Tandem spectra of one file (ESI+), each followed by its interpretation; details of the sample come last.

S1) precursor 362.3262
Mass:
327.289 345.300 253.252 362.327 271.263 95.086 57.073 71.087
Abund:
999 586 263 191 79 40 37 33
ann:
[C20H39O3+] [C20H41O4+] [C17H33O+] [precursor] [C17H35O2+] - - -
Interpretation: Probably MG 17:0, C20H40O4, as [M+NH4]+. It comes off at 3.1 min.

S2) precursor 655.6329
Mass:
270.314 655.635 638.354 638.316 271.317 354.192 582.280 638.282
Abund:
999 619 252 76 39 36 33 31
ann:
[C18H40N+] [precursor] - - - - - -
Interpretation: Best ion formula, uncertain: C40H83N2O4+. This ion alone may not settle the call. It comes off at 3.4 min.

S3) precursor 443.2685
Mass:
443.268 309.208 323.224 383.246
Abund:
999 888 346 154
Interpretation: Neutral losses: C2H4O2 to 383.246. Tentative formulas, best first: C21H39N4O4S+, score 0.30. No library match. It comes off at 3.2 min.

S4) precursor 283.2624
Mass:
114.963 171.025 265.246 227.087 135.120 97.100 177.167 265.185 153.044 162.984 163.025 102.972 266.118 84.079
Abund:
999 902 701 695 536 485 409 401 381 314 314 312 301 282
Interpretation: Fragments with one fitting formula: 97.100 C7H13+. No formula scored well. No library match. It comes off at 3.1 min.

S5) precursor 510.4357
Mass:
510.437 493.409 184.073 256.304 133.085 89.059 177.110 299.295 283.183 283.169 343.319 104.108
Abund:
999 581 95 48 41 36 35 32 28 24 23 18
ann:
[precursor] [C27H57O7+] - - - - - - - - - -
Interpretation: Likely formula C27H56O7 ([M+NH4]+, ion C27H60NO7+). This scan alone may not settle the call. It comes off at 3.1 min.
Chance of each structure for C27H56O7 [M+NH4]+: CCCCCCCCCCCCCCCOCCOCCOCCOCCOCCOCCO (39%); something else (61%)

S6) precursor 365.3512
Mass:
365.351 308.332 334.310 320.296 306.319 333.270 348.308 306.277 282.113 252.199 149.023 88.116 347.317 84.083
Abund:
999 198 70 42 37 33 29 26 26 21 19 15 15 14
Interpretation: Neutral losses: CH5N to 334.310, C3H9N to 306.277. Tentative formulas, best first: C23H45N2O+, score 0.19. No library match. It comes off at 3.4 min.

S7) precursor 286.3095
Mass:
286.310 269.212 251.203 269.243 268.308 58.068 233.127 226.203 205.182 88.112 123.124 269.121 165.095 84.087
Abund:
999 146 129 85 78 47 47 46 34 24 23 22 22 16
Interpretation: Fragments with one fitting formula: 88.112 C5H14N+. No formula scored well. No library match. It comes off at 3.1 min.

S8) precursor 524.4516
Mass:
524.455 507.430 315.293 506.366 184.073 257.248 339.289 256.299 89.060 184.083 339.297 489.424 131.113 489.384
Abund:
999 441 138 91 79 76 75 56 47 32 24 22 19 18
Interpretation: Best ion formula, uncertain: C28H62NO7+. This spectrum alone may not be enough to confirm it. It comes off at 3.1 min.

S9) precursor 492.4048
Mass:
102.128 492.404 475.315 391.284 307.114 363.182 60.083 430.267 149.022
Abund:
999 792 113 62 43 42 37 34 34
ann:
- [precursor] - [C24H39O4+] - - - - -
Interpretation: Best ion formula, uncertain: C30H54NO4+. This scan alone may not settle the call. It comes off at 3.5 min.

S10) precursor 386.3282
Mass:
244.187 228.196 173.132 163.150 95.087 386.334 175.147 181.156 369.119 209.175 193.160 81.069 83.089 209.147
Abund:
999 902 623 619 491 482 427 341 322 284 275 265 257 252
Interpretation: Best ion formula, uncertain: C22H44NO4+. This scan alone may not settle the call. It comes off at 3.3 min.

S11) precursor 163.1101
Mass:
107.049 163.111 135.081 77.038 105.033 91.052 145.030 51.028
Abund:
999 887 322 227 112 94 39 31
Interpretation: Fragments with one fitting formula: 135.081 C9H11O+, 77.038 C6H5+. No formula scored well. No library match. It comes off at 3.3 min.

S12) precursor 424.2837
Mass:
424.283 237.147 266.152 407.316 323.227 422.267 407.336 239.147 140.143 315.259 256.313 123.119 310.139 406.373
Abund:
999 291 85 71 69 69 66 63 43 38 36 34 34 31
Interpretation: Best ion formula, uncertain: C27H38NO3+. This scan alone may not settle the call. It comes off at 3.0 min.

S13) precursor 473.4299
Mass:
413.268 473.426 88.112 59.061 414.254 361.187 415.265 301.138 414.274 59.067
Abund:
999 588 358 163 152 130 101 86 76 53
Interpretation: Fragments with one fitting formula: 88.112 C5H14N+, 59.061 C2H7N2+. No formula scored well. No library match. It comes off at 3.4 min.

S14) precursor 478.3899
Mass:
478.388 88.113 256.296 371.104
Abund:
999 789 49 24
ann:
[precursor] [C5H14N+] - -
Interpretation: Composition C29H52NO4+; not identified further. This scan alone may not settle the call. It comes off at 3.1 min.

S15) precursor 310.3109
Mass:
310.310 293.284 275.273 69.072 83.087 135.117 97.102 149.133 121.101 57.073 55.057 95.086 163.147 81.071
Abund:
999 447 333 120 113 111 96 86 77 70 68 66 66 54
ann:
[precursor] [C20H37O+] [C20H35+] - - [C10H15+] [C7H13+] [C11H17+] [C9H13+] - - [C7H11+] [C12H19+] -
Interpretation: Probably FA 20:1 amide, C20H39NO, as [M+H]+. It comes off at 3.5 min.

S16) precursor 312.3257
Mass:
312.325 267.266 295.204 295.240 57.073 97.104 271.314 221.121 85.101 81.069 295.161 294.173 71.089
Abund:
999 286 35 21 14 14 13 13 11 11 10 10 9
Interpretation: Best ion formula, uncertain: C20H42NO+. This spectrum alone may not be enough to confirm it. It comes off at 3.3 min.

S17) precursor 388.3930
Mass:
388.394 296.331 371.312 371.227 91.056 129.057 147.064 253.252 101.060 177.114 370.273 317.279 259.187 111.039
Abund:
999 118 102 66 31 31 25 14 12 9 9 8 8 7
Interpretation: [M]+ of C27H50N; probably N-Benzyldimethylstearyl ammonium, CCCCCCCCCCCCCCCCCC[N+](C)(C)Cc1ccccc1 or a near isomer. It comes off at 3.1 min.

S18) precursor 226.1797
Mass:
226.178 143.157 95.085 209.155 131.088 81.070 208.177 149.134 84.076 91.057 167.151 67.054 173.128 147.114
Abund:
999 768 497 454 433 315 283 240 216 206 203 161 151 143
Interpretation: Fragments with one fitting formula: 95.085 C7H11+, 81.070 C6H9+, 67.054 C5H7+. No formula scored well. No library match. It comes off at 3.1 min.

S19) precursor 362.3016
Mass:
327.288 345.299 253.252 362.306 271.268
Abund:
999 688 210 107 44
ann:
- - [C17H33O+] [precursor] -
Interpretation: Best ion formula, uncertain: C21H41NNaO2+. This ion alone may not settle the call. It comes off at 3.3 min.

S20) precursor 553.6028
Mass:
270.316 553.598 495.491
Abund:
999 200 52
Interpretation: Tentative formulas, best first: C36H77N2O+, score 0.16. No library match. It comes off at 3.5 min.

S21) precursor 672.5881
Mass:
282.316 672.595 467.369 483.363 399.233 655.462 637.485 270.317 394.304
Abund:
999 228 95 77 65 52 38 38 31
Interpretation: Tentative formulas, best first: C43H78NO4+, score 0.09. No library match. It comes off at 3.5 min.

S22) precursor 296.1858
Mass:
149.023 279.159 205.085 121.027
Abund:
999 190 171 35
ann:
[C8H5O3+] [C16H23O4+] - -
Interpretation: [M+NH4]+ of C16H22O4; a weak lead is Dibutyl phthalate, CCCCOC(=O)c1ccccc1C(=O)OCCCC or something close to it. Likely class: Benzene and substituted derivatives. It comes off at 3.2 min.
Chance of each structure for C16H22O4 [M+NH4]+: Dibutyl phthalate, CCCCOC(=O)c1ccccc1C(=O)OCCCC (53%); Diisobutyl phthalate, CC(C)COC(=O)c1ccccc1C(=O)OCC(C)C (3%); something else (44%)

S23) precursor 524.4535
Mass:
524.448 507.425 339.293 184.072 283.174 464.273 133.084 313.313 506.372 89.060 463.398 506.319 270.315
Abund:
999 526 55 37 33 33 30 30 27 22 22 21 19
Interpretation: No formula scored well. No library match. It comes off at 3.5 min.

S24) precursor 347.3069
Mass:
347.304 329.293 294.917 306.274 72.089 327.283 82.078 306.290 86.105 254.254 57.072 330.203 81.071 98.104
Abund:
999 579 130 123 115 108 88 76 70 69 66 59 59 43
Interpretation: Fragments with one fitting formula: 81.071 C6H9+. Tentative formulas, best first: C22H39N2O+, score 0.38. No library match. It comes off at 3.2 min.

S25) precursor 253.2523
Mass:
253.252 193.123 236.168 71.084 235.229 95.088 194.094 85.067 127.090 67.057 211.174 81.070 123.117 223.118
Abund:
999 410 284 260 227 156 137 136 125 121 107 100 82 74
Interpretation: Best ion formula, uncertain: C17H33O+. This scan alone may not settle the call. It comes off at 3.2 min.

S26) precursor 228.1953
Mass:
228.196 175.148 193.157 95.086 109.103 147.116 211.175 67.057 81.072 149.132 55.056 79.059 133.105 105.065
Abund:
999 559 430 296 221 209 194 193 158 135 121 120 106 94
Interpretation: Composition C13H26NO2+; not identified further. This scan alone may not settle the call. It comes off at 3.1 min.

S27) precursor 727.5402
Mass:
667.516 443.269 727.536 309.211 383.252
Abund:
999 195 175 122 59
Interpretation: Tentative formulas, best first: C40H76N2O7P+, score 0.08. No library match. It comes off at 3.2 min.

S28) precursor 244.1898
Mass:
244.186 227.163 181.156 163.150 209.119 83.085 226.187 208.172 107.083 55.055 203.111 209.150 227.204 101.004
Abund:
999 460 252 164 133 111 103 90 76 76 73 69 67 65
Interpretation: Neutral losses: NH3 to 227.163. Fragments with one fitting formula: 83.085 C6H11+, 55.055 C4H7+. No formula scored well. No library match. It comes off at 3.3 min.

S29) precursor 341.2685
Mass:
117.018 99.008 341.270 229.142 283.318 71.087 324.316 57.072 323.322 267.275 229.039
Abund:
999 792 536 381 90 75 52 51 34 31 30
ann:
[C4H5O4+] [C4H3O3+] [precursor] - - - - - - - -
Interpretation: Likely formula C20H36O4 ([M+H]+, ion C20H37O4+). This scan alone may not settle the call. It comes off at 3.4 min.
Chance of each structure for C20H36O4 [M+H]+: Bis(2-ethylhexyl), CCCCC(CC)COC(=O)C=CC(=O)OCC(CC)CCCC (30%); 2-Butenedioic acid (2Z)-, dioctyl ester, CCCCCCCCOC(=O)C=CC(=O)OCCCCCCCC (19%); bis(6-methylheptyl) (Z)-but-2-enedioate, CC(C)CCCCCOC(=O)C=CC(=O)OCCCCCC(C)C (3%); bis(3-methylheptyl) but-2-enedioate, CCCCC(C)CCOC(=O)C=CC(=O)OCCC(C)CCCC (3%); 4-hexadecoxy-4-oxobut-2-enoic acid, CCCCCCCCCCCCCCCCOC(=O)C=CC(=O)O (3%); something else (42%)

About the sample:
Source: Mus musculus
Treatment: control diet
Strain: C57BL/6
Time: 24 weeks of age
Material: dorsal root ganglia
Dataset: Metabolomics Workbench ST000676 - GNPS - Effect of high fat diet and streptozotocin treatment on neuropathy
